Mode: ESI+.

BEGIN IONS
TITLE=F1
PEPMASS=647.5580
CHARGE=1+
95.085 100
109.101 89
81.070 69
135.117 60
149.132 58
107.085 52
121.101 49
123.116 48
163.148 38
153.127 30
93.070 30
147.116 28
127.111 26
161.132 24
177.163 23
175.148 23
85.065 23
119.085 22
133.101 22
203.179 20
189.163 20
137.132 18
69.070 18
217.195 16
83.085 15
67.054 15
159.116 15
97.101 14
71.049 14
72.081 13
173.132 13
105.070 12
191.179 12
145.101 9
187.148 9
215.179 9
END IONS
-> Best ion formula, uncertain: C41H75O5+. (p = 0.77). It comes off at 509 s.
Peaks: 217.195 C16H25+; 215.179 C16H23+; 203.179 C15H23+; 191.179 C14H23+; 189.163 C14H21+; 187.148 C14H19+; 177.163 C13H21+; 175.148 C13H19+; 173.132 C13H17+; 163.148 C12H19+; 161.132 C12H17+; 159.116 C12H15+; 153.127 C10H17O+; 149.132 C11H17+; 147.116 C11H15+; 145.101 C11H13+; 137.132 C10H17+; 135.117 C10H15+; 133.101 C10H13+; 127.111 C8H15O+; 123.116 C9H15+; 119.085 C9H11+; 109.101 C8H13+; 107.085 C8H11+; 105.070 C8H9+; 97.101 C7H13+; 95.085 C7H11+; 93.070 C7H9+; 85.065 C5H9O+; 83.085 C6H11+; 81.070 C6H9+; 71.049 C4H7O+; 69.070 C5H9+; 67.054 C5H7+

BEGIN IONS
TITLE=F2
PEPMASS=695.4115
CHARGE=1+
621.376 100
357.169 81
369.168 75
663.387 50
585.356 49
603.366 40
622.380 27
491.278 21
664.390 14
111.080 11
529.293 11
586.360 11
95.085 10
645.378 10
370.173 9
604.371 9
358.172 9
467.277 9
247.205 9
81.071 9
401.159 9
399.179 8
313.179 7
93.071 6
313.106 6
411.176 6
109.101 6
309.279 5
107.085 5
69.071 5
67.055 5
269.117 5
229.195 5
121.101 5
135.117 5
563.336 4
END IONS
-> Neutral losses: CH4O to 663.387. Low-mass fragments fit 111.080 C7H11O+, 109.101 C8H13+, 95.085 C7H11+. No confident formula. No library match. It comes off at 511 s.

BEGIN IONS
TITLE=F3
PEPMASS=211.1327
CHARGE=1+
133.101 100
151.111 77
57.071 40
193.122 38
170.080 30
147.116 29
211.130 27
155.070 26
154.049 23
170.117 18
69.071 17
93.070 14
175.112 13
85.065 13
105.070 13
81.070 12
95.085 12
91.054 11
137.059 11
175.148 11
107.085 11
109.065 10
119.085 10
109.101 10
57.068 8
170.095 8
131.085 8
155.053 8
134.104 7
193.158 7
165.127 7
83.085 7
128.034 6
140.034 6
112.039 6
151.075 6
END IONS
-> Tentatively Jasmonic acid, CCC=CCC1C(=O)CCC1CC(=O)O or a related isomer (C12H18O3, [M+H]+). (p = 0.64). It comes off at 512 s.
Peaks: 211.130 C12H19O3+ precursor; 193.122 C12H17O2+ loss of H2O; 175.112 C12H15O+ loss of 2 H2O; 165.127 C11H17O+ loss of CH2O2; 155.070 C8H11O3+ loss of C4H8; 151.111 C10H15O+ loss of C2H4O2; 151.075 C9H11O2+ loss of C3H8O; 147.116 C11H15+ loss of CH2O2 + H2O; 137.059 C8H9O2+ loss of C4H10O; 133.101 C10H13+ loss of C2H6O3; 131.085 C10H11+ loss of C2H8O3; 119.085 C9H11+ loss of C3H8O3; 109.101 C8H13+; 109.065 C7H9O+; 107.085 C8H11+; 105.070 C8H9+; 95.085 C7H11+; 93.070 C7H9+; 91.054 C7H7+; 85.065 C5H9O+; 83.085 C6H11+; 81.070 C6H9+
Ranked candidates for C12H18O3 [M+H]+: 0.40 Jasmonic acid, CCC=CCC1C(=O)CCC1CC(=O)O; 0.60 other

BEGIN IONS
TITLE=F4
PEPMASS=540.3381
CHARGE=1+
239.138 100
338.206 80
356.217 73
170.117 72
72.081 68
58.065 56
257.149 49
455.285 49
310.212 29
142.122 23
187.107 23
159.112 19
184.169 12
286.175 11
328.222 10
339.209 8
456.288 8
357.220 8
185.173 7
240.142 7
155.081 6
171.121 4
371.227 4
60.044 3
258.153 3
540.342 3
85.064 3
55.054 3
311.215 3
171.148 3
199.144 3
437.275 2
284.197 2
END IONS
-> Low-mass fragments fit 170.117 C9H16NO2+, 159.112 C7H15N2O2+, 155.081 C7H11N2O2+, 142.122 C8H16NO+, 72.081 C4H10N+, 58.065 C3H8N+. Ranked ion formulas (unconfirmed): C26H46N5O7+ (score 0.29, explains 95%). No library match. It comes off at 513 s.

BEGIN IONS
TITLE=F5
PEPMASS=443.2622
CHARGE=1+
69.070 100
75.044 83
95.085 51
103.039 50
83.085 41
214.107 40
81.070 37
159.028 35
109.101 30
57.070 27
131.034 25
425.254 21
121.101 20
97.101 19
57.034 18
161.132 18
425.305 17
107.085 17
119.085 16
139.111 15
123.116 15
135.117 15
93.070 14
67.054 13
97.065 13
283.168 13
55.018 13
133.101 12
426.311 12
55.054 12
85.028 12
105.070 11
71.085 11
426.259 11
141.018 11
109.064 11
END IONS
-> Likely formula C23H38O8 ([M+H]+, ion C23H39O8+). (p = 0.75). It comes off at 513 s.
Peaks: 426.259 C23H38O7+•; 161.132 C12H17+; 159.028 C6H7O5+; 141.018 C6H5O4+; 139.111 C9H15O+; 135.117 C10H15+; 133.101 C10H13+; 131.034 C5H7O4+; 123.116 C9H15+; 119.085 C9H11+; 109.101 C8H13+; 109.064 C7H9O+; 107.085 C8H11+; 105.070 C8H9+; 103.039 C4H7O3+; 97.101 C7H13+; 97.065 C6H9O+; 95.085 C7H11+; 93.070 C7H9+; 85.028 C4H5O2+; 83.085 C6H11+; 81.070 C6H9+; 75.044 C3H7O2+; 71.085 C5H11+; 69.070 C5H9+; 67.054 C5H7+; 57.070 C4H9+; 57.034 C3H5O+; 55.054 C4H7+; 55.018 C3H3O+

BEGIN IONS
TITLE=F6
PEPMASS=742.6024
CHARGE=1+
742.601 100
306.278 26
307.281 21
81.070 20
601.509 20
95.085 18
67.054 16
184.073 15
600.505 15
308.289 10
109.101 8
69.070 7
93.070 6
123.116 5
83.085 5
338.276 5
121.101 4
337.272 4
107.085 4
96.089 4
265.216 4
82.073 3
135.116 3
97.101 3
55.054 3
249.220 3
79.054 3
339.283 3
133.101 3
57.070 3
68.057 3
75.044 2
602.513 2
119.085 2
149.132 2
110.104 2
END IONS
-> Low-mass fragments fit 149.132 C11H17+, 135.116 C10H15+, 133.101 C10H13+, 123.116 C9H15+, 119.085 C9H11+, 109.101 C8H13+, 107.085 C8H11+, 97.101 C7H13+, 95.085 C7H11+, 93.070 C7H9+, 83.085 C6H11+, 81.070 C6H9+, 79.054 C6H7+, 75.044 C3H7O2+, 69.070 C5H9+, 67.054 C5H7+, 57.070 C4H9+, 55.054 C4H7+. No confident formula. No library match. It comes off at 517 s.

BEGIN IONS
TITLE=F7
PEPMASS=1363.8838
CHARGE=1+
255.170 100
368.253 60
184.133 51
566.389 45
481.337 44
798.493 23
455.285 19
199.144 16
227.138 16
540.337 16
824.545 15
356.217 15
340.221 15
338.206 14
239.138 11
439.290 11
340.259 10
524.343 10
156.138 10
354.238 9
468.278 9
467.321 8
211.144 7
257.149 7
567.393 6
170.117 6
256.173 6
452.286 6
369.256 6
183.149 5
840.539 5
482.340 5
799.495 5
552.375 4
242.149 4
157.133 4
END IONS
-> Low-mass fragments fit 170.117 C9H16NO2+, 156.138 C9H18NO+. No confident formula. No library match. It comes off at 518 s.

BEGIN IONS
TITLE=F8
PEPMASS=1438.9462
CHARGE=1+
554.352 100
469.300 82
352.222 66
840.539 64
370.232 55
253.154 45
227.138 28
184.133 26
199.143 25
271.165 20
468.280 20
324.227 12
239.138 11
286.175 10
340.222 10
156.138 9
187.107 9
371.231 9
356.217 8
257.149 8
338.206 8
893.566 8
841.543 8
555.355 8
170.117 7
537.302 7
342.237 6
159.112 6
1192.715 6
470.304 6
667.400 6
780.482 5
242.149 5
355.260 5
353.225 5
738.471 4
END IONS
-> Low-mass fragments fit 170.117 C9H16NO2+, 159.112 C7H15N2O2+, 156.138 C9H18NO+. No confident formula. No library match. It comes off at 520 s.

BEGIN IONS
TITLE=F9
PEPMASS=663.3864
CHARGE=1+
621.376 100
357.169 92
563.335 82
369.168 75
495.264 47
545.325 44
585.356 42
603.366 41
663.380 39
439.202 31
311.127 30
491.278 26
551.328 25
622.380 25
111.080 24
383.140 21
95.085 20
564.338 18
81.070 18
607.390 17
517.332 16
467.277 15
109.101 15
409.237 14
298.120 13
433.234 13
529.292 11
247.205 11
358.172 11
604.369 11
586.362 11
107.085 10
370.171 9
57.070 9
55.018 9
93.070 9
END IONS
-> Neutral losses: C2H2O to 621.376, C2H4O2 to 603.366. Low-mass fragments fit 111.080 C7H11O+, 109.101 C8H13+, 107.085 C8H11+, 95.085 C7H11+, 93.070 C7H9+, 81.070 C6H9+, 57.070 C4H9+, 55.018 C3H3O+. No confident formula. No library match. It comes off at 521 s.

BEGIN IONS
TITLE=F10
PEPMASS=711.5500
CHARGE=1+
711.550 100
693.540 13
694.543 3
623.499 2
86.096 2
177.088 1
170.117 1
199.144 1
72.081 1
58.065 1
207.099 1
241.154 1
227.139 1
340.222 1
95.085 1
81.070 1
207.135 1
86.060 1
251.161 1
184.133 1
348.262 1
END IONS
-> Best ion formula, uncertain: C40H75N2O8+. (p = 0.70). It comes off at 524 s.
Peaks: 711.550 C40H75N2O8+ precursor; 693.540 C40H73N2O7+ loss of H2O; 623.499 C36H67N2O6+ loss of C4H8O2; 241.154 C12H21N2O3+; 227.139 C11H19N2O3+; 199.144 C10H19N2O2+; 184.133 C10H18NO2+; 170.117 C9H16NO2+; 95.085 C7H11+; 86.096 C5H12N+; 86.060 C4H8NO+; 81.070 C6H9+; 72.081 C4H10N+; 58.065 C3H8N+

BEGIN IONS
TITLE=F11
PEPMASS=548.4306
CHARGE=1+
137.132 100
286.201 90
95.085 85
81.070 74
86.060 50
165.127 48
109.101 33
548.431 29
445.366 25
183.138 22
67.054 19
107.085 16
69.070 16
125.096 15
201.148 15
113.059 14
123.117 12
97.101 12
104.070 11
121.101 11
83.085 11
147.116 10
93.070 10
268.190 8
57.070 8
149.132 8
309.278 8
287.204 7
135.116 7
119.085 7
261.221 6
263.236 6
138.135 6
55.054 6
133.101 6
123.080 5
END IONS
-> Best ion formula, uncertain: C33H58NO5+. (p = 0.88). It comes off at 538 s.
Peaks: 548.431 C33H58NO5+ precursor; 445.366 C29H49O3+; 309.278 C20H37O2+; 286.201 C15H28NO4+; 268.190 C15H26NO3+; 263.236 C18H31O+; 261.221 C18H29O+; 201.148 C11H21O3+; 183.138 C11H19O2+; 165.127 C11H17O+; 149.132 C11H17+; 147.116 C11H15+; 137.132 C10H17+; 135.116 C10H15+; 133.101 C10H13+; 125.096 C8H13O+; 123.117 C9H15+; 123.080 C8H11O+; 119.085 C9H11+; 113.059 C6H9O2+; 109.101 C8H13+; 107.085 C8H11+; 104.070 C4H10NO2+; 97.101 C7H13+; 95.085 C7H11+; 93.070 C7H9+; 86.060 C4H8NO+; 83.085 C6H11+; 81.070 C6H9+; 69.070 C5H9+; 67.054 C5H7+; 57.070 C4H9+; 55.054 C4H7+

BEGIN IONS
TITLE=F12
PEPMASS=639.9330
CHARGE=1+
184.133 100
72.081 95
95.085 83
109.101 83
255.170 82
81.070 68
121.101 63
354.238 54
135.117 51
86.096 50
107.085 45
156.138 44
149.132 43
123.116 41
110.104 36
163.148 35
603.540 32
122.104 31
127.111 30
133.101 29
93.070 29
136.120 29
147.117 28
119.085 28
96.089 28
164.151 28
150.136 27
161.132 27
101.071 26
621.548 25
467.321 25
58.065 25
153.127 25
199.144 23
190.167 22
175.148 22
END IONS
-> Low-mass fragments fit 163.148 C12H19+, 161.132 C12H17+, 156.138 C9H18NO+, 153.127 C10H17O+, 149.132 C11H17+, 147.117 C11H15+, 135.117 C10H15+, 133.101 C10H13+, 127.111 C8H15O+, 123.116 C9H15+, 119.085 C9H11+, 109.101 C8H13+, 107.085 C8H11+, 101.071 C4H9N2O+, 95.085 C7H11+, 93.070 C7H9+, 86.096 C5H12N+, 81.070 C6H9+, 72.081 C4H10N+, 58.065 C3H8N+. Possible markers: 86.096 (leucine or isoleucine immonium). No confident formula. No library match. It comes off at 544 s.

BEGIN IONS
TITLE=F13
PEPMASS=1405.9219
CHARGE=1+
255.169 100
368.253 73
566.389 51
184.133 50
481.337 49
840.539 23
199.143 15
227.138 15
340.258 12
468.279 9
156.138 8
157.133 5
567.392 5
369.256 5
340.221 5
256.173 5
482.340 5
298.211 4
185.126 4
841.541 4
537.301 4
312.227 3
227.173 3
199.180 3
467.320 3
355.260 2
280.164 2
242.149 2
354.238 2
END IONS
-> Low-mass fragments fit 157.133 C8H17N2O+, 156.138 C9H18NO+. No confident formula. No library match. It comes off at 548 s.

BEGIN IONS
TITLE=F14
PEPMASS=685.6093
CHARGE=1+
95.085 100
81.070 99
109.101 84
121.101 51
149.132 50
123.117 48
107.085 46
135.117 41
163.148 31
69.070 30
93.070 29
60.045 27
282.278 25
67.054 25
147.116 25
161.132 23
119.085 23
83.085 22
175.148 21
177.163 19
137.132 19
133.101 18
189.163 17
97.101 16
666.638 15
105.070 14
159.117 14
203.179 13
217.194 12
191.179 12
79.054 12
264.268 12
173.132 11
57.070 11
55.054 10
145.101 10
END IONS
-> Low-mass fragments fit 173.132 C13H17+, 163.148 C12H19+, 161.132 C12H17+, 159.117 C12H15+, 149.132 C11H17+, 147.116 C11H15+, 145.101 C11H13+, 137.132 C10H17+, 135.117 C10H15+, 133.101 C10H13+, 123.117 C9H15+, 119.085 C9H11+, 109.101 C8H13+, 107.085 C8H11+, 105.070 C8H9+, 97.101 C7H13+, 95.085 C7H11+, 93.070 C7H9+, 83.085 C6H11+, 81.070 C6H9+, 79.054 C6H7+, 69.070 C5H9+, 67.054 C5H7+, 60.045 C2H6NO+, 57.070 C4H9+, 55.054 C4H7+. No confident formula. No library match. It comes off at 567 s.

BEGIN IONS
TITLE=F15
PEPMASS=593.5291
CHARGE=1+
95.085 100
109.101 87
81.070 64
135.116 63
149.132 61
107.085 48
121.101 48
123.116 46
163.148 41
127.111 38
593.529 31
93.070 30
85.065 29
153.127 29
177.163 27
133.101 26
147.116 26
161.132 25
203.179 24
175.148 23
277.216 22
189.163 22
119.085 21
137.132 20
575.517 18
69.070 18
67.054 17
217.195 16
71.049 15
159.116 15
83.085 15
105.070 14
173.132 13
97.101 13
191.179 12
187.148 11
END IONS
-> Best ion formula, uncertain: C41H69O2+. (p = 0.53). It comes off at 576 s.
Peaks: 593.529 C41H69O2+ precursor; 575.517 C41H67O+ loss of H2O; 277.216 C18H29O2+; 217.195 C16H25+; 203.179 C15H23+; 191.179 C14H23+; 189.163 C14H21+; 187.148 C14H19+; 177.163 C13H21+; 175.148 C13H19+; 173.132 C13H17+; 163.148 C12H19+; 161.132 C12H17+; 159.116 C12H15+; 153.127 C10H17O+; 149.132 C11H17+; 147.116 C11H15+; 137.132 C10H17+; 135.116 C10H15+; 133.101 C10H13+; 127.111 C8H15O+; 123.116 C9H15+; 119.085 C9H11+; 109.101 C8H13+; 107.085 C8H11+; 105.070 C8H9+; 97.101 C7H13+; 95.085 C7H11+; 93.070 C7H9+; 85.065 C5H9O+; 83.085 C6H11+; 81.070 C6H9+; 71.049 C4H7O+; 69.070 C5H9+; 67.054 C5H7+

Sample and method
Organism: Alternaria
Instrument: Q Exactive
Study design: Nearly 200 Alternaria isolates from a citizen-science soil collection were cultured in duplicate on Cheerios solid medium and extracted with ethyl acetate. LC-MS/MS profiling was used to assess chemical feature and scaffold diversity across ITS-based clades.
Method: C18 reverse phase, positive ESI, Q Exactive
Time: 3 weeks
Extract: ethyl acetate
Material: fungal culture extract
Title: Chemical and Genetic Fungal Diversity
